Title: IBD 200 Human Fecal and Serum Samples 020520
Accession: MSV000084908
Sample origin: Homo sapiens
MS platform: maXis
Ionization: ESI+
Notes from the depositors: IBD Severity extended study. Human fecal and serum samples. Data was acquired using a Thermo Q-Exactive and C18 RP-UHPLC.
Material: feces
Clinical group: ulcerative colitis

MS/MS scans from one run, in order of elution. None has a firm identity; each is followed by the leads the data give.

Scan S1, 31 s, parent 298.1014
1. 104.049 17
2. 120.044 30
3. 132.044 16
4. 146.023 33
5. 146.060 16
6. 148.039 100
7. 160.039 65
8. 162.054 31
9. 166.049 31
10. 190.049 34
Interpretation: Reads as calcium adduct ion (CaC9H24NO5S+).

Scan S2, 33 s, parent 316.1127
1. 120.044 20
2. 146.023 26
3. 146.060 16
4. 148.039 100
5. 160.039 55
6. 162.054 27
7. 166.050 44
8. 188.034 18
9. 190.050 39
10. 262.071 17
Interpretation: Reads as calcium adduct ion (CaC12H22NO6+).

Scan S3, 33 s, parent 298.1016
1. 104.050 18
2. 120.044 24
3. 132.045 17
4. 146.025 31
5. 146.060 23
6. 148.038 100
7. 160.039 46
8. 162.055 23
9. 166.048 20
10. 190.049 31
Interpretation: Reads as calcium adduct ion (CaC9H24NO5S+).

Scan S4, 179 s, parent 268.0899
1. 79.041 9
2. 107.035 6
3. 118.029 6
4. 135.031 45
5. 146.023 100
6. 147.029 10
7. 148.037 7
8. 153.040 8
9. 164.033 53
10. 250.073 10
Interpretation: Reads as calcium adduct ion (CaC14H16N2O+).

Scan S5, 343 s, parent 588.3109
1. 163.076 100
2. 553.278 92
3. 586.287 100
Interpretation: Best ion formula, uncertain: C34H42N3O6+. Another ion of the same compound would help confirm this.

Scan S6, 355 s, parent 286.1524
1. 115.054 95 = C9H7+
2. 116.057 8
3. 135.044 70 = C8H7O2+
4. 143.047 70
5. 144.053 6
6. 171.044 43 = C11H7O2+
7. 172.046 7
8. 173.060 17 = C11H9O2+
9. 201.054 100
10. 202.058 14
Interpretation: Best ion formula, uncertain: C16H20N3O2+.

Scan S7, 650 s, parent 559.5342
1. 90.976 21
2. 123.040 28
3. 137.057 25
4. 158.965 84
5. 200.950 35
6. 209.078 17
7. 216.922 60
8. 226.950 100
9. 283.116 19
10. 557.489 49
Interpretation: Reads as inorganic or metal-containing ion. A better scan would help confirm this.

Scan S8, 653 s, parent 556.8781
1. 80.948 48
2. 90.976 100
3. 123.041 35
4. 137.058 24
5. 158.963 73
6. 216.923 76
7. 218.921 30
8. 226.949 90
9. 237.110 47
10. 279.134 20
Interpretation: Reads as inorganic or metal-containing ion. A better scan would help confirm this.

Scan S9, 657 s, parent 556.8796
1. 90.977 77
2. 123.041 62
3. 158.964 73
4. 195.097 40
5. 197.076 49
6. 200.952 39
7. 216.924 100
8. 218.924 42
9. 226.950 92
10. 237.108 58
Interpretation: Reads as inorganic or metal-containing ion. A better scan would help confirm this.

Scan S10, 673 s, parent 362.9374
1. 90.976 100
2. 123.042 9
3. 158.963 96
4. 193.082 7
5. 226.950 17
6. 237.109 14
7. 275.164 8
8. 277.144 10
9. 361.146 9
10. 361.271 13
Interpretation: Reads as inorganic or metal-containing ion.

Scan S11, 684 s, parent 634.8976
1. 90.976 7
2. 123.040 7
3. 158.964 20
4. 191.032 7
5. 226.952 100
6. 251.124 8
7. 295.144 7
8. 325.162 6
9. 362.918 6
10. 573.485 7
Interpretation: Reads as inorganic or metal-containing ion.

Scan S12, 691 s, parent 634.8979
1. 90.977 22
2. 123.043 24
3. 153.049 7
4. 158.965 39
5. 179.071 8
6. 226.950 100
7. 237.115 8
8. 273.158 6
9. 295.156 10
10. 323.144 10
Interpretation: Reads as inorganic or metal-containing ion.

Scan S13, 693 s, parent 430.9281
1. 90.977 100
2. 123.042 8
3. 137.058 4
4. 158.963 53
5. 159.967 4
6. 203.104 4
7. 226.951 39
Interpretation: Reads as inorganic or metal-containing ion.

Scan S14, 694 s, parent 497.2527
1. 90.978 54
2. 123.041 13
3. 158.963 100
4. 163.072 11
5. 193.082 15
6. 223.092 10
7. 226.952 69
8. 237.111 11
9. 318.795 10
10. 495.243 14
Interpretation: Reads as magnesium adduct ion (MgC18H39N3O11+).

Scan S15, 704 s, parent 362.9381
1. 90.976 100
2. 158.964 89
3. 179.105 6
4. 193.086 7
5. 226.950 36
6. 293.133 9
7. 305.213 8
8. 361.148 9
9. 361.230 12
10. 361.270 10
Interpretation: Reads as inorganic or metal-containing ion.
